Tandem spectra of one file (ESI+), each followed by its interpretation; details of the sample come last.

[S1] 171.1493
55.0550; 12 C4H7+ / 69.0341; 5 C4H5O+ / 72.0450; 88 C3H6NO+ / 83.0496; 7 C5H7O+ / 83.0860; 26 C6H11+ / 86.0352; 4 / 89.0714; 100 C3H9N2O+ / 97.0287; 5 / 98.9845; 5 / 111.0446; 14 / 126.9558; 4 / 130.9818; 3 / 139.0393; 4 / 139.0728; 4 / 140.1070; 8 C8H14NO+ / 153.1106; 4 / 154.1237; 3 / 171.1491; 90 C9H19N2O+ precursor
ID: Tentatively 3-Cyclohexyl-1,1-dimethylurea, CN(C)C(=O)NC1CCCCC1 (C9H18N2O, [M+H]+). Confidence 0.63. tR 48 s.
Structure candidates for C9H18N2O [M+H]+, most likely first: 3-Cyclohexyl-1,1-dimethylurea, CN(C)C(=O)NC1CCCCC1 (0.63); not listed (0.37)

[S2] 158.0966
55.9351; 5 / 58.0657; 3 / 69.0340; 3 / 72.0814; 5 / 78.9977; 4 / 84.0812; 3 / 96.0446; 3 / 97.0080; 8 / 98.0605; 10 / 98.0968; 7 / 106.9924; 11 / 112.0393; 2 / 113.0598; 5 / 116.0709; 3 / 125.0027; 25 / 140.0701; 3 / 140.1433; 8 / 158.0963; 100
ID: Fragments with one fitting formula: 58.0657 C3H8N+. Formula: undetermined. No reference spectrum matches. tR 48 s.

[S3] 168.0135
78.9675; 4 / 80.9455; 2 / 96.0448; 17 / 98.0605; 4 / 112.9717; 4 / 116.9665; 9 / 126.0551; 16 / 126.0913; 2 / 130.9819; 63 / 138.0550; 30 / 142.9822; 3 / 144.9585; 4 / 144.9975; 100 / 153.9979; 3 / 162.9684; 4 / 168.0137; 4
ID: Reads as inorganic or metal-containing ion. A better scan would help confirm this. Confidence 0.78. tR 49 s.

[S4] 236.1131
60.0451; 13 C2H6NO+ / 84.0449; 32 C4H6NO+ / 96.0445; 11 C5H6NO+ / 97.0288; 17 C5H5O2+ / 98.0604; 21 C5H8NO+ / 99.0444; 10 C5H7O2+ / 116.0705; 9 C5H10NO2+ / 126.0549; 82 C6H8NO2+ / 127.0390; 8 C6H7O3+ / 138.0549; 100 C7H8NO2+ / 144.0654; 50 C6H10NO3+ / 158.0810; 12 C7H12NO3+ / 168.0655; 24 C8H10NO3+ / 176.0912; 9 / 176.1071; 10 / 186.0762; 20 C8H12NO4+ / 204.0863; 12 C8H14NO5+ / 218.1176; 10
ID: Likely Methyl 2-acetamido-2-deoxy-glucopyranoside, COC1OC(CO)C(O)C(O)C1NC(C)=O or a close isomer (C9H17NO6, [M+H]+). Confidence 0.76. tR 49 s.

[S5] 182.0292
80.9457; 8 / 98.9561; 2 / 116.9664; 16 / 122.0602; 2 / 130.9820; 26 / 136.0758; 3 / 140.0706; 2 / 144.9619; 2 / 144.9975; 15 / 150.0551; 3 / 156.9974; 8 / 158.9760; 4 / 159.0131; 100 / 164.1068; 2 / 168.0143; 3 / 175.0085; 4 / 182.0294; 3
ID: Reads as inorganic or metal-containing ion. A better scan would help confirm this. Confidence 0.78. tR 50 s.

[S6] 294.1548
70.0656; 26 C4H8N+ / 74.0605; 20 C3H8NO+ / 74.0971; 20 C4H12N+ / 82.0655; 29 C5H8N+ / 83.0497; 20 C5H7O+ / 114.0549; 17 C5H8NO2+ / 126.0552; 32 C6H8NO2+ / 128.0701; 19 C6H10NO2+ / 134.0600; 50 C8H8NO+ / 138.0549; 19 C7H8NO2+ / 139.0387; 23 C7H7O3+ / 160.0974; 20 C7H14NO3+ / 169.0497; 23 / 184.0959; 32 / 194.0815; 24 C10H12NO3+ / 212.0917; 26 C10H14NO4+ / 244.1170; 47 / 262.1278; 100
ID: C12H24NO7+; most likely C12H23NO7 as [M+H]+. No structure assigned. Confidence 0.70. tR 50 s.
Structure candidates for C12H23NO7 [M+H]+, most likely first: COC1OC(C)C(NC(=O)C(O)CCO)C(O)C1OC (0.20); COC1OC(C)C(NC(=O)CC(O)CO)C(O)C1OC (0.11); COC1OC(C)C(NC(=O)C(O)CCO)C(OC)C1O (0.09); COC1OC(CO)C(O)C(O)C1CC1NCC(O)C1O (0.08); not listed (0.52)

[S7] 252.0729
104.1070; 9 / 127.0392; 5 C6H7O3+ / 136.0619; 61 C5H6N5+ / 148.0618; 7 C6H6N5+ / 162.0774; 100 C7H8N5+ / 180.1018; 5 / 188.0565; 36 C8H6N5O+ / 192.0515; 58 C7H6N5O2+ / 192.1012; 6 / 192.1382; 8 / 206.0661; 21 / 206.1189; 5 / 208.1327; 4 / 220.0024; 8 / 220.0990; 4 / 234.0615; 26 / 234.1489; 6 / 252.0725; 94 C9H10N5O4+ precursor
ID: Tentatively 2-(9H-purin-6-ylamino)butanedioic acid, O=C(O)CC(Nc1ncnc2[nH]cnc12)C(=O)O (C9H9N5O4, [M+H]+). A better scan would help confirm this. Confidence 0.64. tR 51 s.
Structure candidates for C9H9N5O4 [M+H]+, most likely first: 2-(9H-purin-6-ylamino)butanedioic acid, O=C(O)CC(Nc1ncnc2[nH]cnc12)C(=O)O (0.64); not listed (0.36)

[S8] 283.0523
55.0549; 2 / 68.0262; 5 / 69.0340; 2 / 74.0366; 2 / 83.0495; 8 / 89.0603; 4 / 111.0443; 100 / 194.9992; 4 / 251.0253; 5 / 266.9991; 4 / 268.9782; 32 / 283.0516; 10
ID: Fragments with one fitting formula: 83.0495 C5H7O+. Formula: undetermined. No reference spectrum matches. tR 51 s.

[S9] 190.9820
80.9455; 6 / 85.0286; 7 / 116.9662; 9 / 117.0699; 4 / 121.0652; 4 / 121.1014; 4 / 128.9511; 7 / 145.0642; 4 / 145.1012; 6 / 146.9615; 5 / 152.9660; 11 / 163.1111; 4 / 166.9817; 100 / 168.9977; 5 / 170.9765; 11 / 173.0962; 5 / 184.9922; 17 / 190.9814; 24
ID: Losses from the precursor: HF to 170.9765. Formula: undetermined. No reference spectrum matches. tR 52 s.

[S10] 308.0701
58.0658; 34 C3H8N+ / 74.0608; 21 C3H8NO+ / 74.0968; 45 / 83.0497; 18 C5H7O+ / 84.0811; 25 C5H10N+ / 98.0599; 20 C5H8NO+ / 99.0441; 17 C5H7O2+ / 102.0554; 24 C4H8NO2+ / 126.0552; 24 C6H8NO2+ / 127.0315; 19 / 135.0443; 22 C8H7O2+ / 138.0547; 40 C7H8NO2+ / 164.0698; 23 / 170.9697; 17 / 264.0783; 27 / 276.1440; 44 / 290.1123; 17 / 308.0689; 100 C13H14N3O4S+ precursor
ID: C13H14N3O4S+; most likely C13H13N3O4S as [M+H]+. No structure assigned. A better scan would help confirm this. Confidence 0.75. tR 52 s.

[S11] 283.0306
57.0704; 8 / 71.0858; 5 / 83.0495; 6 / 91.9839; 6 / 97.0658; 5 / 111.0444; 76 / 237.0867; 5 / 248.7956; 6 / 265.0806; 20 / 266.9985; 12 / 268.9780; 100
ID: Fragments with one fitting formula: 57.0704 C4H9+. Formula: undetermined. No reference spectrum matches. tR 53 s.

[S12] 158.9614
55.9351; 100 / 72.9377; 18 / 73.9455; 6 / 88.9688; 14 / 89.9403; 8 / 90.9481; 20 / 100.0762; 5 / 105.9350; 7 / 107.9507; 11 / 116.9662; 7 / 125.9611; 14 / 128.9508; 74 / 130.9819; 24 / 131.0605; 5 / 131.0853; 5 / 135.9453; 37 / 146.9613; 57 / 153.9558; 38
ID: Reads as inorganic or metal-containing ion. Confidence 0.80. tR 54 s.

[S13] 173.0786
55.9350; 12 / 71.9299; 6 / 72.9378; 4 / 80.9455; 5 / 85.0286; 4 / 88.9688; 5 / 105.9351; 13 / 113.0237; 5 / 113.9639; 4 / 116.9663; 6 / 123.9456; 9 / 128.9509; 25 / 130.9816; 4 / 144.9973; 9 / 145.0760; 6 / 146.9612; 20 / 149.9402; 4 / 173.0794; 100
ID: The ion is C6H14NaO4+. Another ion of the same compound would help confirm this. tR 55 s.

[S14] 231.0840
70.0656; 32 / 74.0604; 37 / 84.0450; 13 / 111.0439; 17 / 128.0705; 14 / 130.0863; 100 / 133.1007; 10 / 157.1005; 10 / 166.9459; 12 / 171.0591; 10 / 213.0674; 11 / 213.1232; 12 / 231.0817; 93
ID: Fragments with one fitting formula: 128.0705 C6H10NO2+, 84.0450 C4H6NO+, 74.0604 C3H8NO+, 70.0656 C4H8N+. Formula: undetermined. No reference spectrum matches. tR 55 s.

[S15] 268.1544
71.1023; 2 / 74.0970; 48 C4H12N+ / 94.0590; 2 / 94.0658; 2 C6H8N+ / 98.0603; 3 C5H8NO+ / 124.0752; 2 C7H10NO+ / 130.0278; 2 / 152.0706; 3 C8H10NO2+ / 176.1076; 2 C11H14NO+ / 184.1742; 2 / 194.1170; 3 / 208.1321; 4 / 250.1087; 2 / 250.1447; 3 C14H20NO3+ / 250.1799; 3 / 268.1555; 100 C14H22NO4+ precursor
ID: The ion is C14H22NO4+. A better scan would help confirm this. Confidence 0.97. tR 55 s.

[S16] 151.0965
67.0549; 8 C5H7+ / 79.0548; 6 C6H7+ / 89.0602; 100 C4H9O2+ / 91.0548; 8 / 95.0495; 9 / 95.0859; 15 / 100.0247; 8 / 105.0036; 5 / 105.0700; 11 / 107.0857; 6 / 109.0652; 7 / 110.0352; 6 / 119.0494; 5 / 123.0446; 8 / 123.0806; 12 / 128.0194; 16 / 133.0645; 5 / 146.0298; 5
ID: [M+H]+ of C6H14O4, probably Triethylene glycol, OCCOCCOCCO. Confidence 0.71. tR 56 s.
Structure candidates for C6H14O4 [M+H]+, most likely first: Triethylene glycol, OCCOCCOCCO (0.71); not listed (0.29)

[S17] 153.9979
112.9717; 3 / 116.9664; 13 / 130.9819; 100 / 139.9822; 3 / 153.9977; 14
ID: Reads as inorganic or metal-containing ion. Confidence 0.80. tR 57 s.

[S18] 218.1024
84.0449; 69 C4H6NO+ / 85.0290; 20 C4H5O2+ / 96.0449; 16 C5H6NO+ / 98.0602; 23 C5H8NO+ / 108.0448; 14 C6H6NO+ / 111.0444; 16 C6H7O2+ / 112.0759; 12 C6H10NO+ / 126.0551; 73 C6H8NO2+ / 128.0705; 17 C6H10NO2+ / 138.0552; 41 C7H8NO2+ / 140.0707; 28 C7H10NO2+ / 158.0815; 26 C7H12NO3+ / 166.9455; 72 / 174.1274; 12 / 182.0817; 18 C9H12NO3+ / 184.9569; 33 / 194.9417; 100 / 212.9512; 63
ID: The ion is C9H16NO5+. Confidence 0.97. tR 57 s.

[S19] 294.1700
70.0656; 4 C4H8N+ / 74.0970; 3 C4H12N+ / 83.0497; 4 C5H7O+ / 110.0603; 3 C6H8NO+ / 111.0448; 3 C6H7O2+ / 121.9282; 3 / 124.0757; 5 C7H10NO+ / 126.0555; 4 C6H8NO2+ / 136.0757; 5 C8H10NO+ / 138.0551; 4 C7H8NO2+ / 144.0661; 5 C6H10NO3+ / 158.0814; 3 C7H12NO3+ / 207.0487; 3 / 221.8265; 4 / 221.8481; 4 / 262.1279; 5 / 276.1269; 4 / 294.1705; 100 C16H24NO4+ precursor
ID: Ion formula probably C16H24NO4+. A better scan would help confirm this. Confidence 0.84. tR 59 s.

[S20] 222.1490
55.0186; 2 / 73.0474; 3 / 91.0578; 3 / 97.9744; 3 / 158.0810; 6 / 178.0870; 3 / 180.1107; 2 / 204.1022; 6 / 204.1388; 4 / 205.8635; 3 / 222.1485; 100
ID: Ion formula probably C13H20NO2+. tR 61 s.

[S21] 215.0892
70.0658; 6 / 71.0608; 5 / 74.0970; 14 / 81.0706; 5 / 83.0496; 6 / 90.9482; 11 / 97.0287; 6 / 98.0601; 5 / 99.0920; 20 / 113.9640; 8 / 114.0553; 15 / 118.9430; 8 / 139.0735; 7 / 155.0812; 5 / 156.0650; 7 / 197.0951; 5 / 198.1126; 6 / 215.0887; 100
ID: Fragments with one fitting formula: 99.0920 C5H11N2+, 98.0601 C5H8NO+, 71.0608 C3H7N2+, 70.0658 C4H8N+. Formula: undetermined. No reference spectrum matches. tR 65 s.

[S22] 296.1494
74.0969; 31 C4H12N+ / 83.0497; 7 C5H7O+ / 88.0399; 23 C3H6NO2+ / 112.8475; 6 / 138.0551; 8 C7H8NO2+ / 147.0807; 7 C10H11O+ / 178.0870; 9 C10H12NO2+ / 184.7741; 8 / 194.1176; 9 C11H16NO2+ / 236.1277; 12 C13H18NO3+ / 238.1087; 12 C12H16NO4+ / 276.8551; 7 / 278.1777; 7 / 296.1493; 100 C15H22NO5+ precursor
ID: C15H22NO5+; most likely C15H21NO5 as [M+H]+. No structure assigned. Confidence 0.84. tR 65 s.

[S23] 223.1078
95.0494; 5 C6H7O+ / 107.0857; 5 C8H11+ / 120.0813; 7 C8H10N+ / 121.0652; 7 C8H9O+ / 149.0960; 4 C10H13O+ / 163.0389; 4 C9H7O3+ / 163.0748; 5 C10H11O2+ / 163.0880; 6 / 177.1029; 15 C10H13N2O+ / 178.0862; 5 C10H12NO2+ / 179.0820; 8 C9H11N2O2+ / 205.0614; 8 / 205.0984; 32 C11H13N2O2+ / 205.1327; 6 / 208.9918; 5 / 209.0121; 6 / 221.1620; 10 / 223.1084; 100 C11H15N2O3+ precursor
ID: C11H15N2O3+; most likely C11H14N2O3 as [M+H]+. No structure assigned. Confidence 0.71. tR 65 s.

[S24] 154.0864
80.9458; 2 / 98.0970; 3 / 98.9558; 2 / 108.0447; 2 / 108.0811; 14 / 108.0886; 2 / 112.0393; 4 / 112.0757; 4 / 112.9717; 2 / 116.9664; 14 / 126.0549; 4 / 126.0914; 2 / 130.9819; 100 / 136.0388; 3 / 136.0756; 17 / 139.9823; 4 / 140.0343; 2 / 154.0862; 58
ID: The ion is C8H12NO2+. tR 65 s.

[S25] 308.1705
69.0340; 49 C4H5O+ / 74.0971; 100 C4H12N+ / 83.0496; 71 C5H7O+ / 84.0452; 44 C4H6NO+ / 86.0608; 42 C4H8NO+ / 97.0289; 60 C5H5O2+ / 99.0448; 62 C5H7O2+ / 102.0554; 41 C4H8NO2+ / 108.0809; 86 C7H10N+ / 111.0443; 90 C6H7O2+ / 129.0551; 78 C6H9O3+ / 130.0864; 50 C6H12NO2+ / 148.0764; 49 C9H10NO+ / 148.0969; 72 C6H14NO3+ / 162.0922; 45 C10H12NO+ / 178.0866; 50 C10H12NO2+ / 204.8390; 41 / 276.1441; 99 C12H22NO6+
ID: Ion formula probably C13H26NO7+. A better scan would help confirm this. Confidence 0.76. tR 67 s.

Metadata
Source given for the study: environmental samples
Mass spectrometer: Q Exactive HF
Preparation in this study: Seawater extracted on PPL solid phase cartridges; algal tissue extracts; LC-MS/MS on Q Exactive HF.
Water position: Benthos
Material: seawater dissolved organic matter
Extract: PPL solid phase extraction
Setting: kelp forest site 2
Title: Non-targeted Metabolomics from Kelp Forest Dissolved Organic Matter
